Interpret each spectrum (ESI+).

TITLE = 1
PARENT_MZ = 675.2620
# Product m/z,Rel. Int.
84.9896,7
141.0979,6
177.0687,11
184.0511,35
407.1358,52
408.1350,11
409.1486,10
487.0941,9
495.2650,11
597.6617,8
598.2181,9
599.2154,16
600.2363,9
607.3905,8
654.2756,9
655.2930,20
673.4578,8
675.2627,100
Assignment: Best ion formula, uncertain: C32H44NaO14+. Observed at 7.0 min.

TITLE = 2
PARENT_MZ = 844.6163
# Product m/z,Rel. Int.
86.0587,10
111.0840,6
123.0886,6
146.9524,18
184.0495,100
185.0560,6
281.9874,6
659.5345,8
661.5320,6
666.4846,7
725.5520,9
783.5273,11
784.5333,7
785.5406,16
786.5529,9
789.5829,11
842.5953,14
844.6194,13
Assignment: Best ion formula, uncertain: C46H86NO12+. Another ion of the same compound would help confirm this. Some main peaks are unassigned, so the spectrum may be mixed. Observed at 6.6 min.

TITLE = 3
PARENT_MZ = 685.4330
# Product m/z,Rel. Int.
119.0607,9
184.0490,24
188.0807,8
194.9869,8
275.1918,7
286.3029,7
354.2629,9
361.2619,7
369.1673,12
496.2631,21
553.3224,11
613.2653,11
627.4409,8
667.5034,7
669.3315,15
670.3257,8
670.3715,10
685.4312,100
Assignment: Best ion formula, uncertain: C42H63NaO4P+. Another ion of the same compound would help confirm this. Observed at 6.7 min.

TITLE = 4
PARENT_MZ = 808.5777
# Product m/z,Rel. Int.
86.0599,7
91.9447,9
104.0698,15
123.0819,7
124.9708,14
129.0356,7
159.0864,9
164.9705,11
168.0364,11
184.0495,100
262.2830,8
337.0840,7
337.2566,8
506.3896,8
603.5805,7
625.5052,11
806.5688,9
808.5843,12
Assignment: Low-mass fragments fit 104.0698 C4H10NO2+, 86.0599 C4H8NO+. Observed at 7.9 min.

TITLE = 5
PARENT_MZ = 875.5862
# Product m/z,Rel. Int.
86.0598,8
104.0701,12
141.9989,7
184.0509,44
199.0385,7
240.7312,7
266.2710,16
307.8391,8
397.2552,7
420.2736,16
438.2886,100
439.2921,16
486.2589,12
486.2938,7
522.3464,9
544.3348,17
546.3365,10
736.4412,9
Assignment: Low-mass fragments fit 104.0701 C4H10NO2+, 86.0598 C4H8NO+. Observed at 5.7 min.

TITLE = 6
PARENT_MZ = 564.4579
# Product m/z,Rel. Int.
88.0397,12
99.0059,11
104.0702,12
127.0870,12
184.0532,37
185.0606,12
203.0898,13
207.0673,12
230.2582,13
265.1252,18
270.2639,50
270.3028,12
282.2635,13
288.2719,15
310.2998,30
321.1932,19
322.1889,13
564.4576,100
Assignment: Low-mass fragments fit 127.0870 C6H11N2O+, 104.0702 C4H10NO2+, 88.0397 C3H6NO2+. Observed at 6.3 min.

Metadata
Species: Homo sapiens
Mass spectrometer: maXis
Study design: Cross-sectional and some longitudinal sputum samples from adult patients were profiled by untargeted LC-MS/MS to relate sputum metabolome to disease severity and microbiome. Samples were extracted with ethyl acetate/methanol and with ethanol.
This injection: method: C18 reversed-phase, positive ESI, maXis qTOF; material: sputum
Dataset: Cross Sectional CF Sputum Samples
Accession: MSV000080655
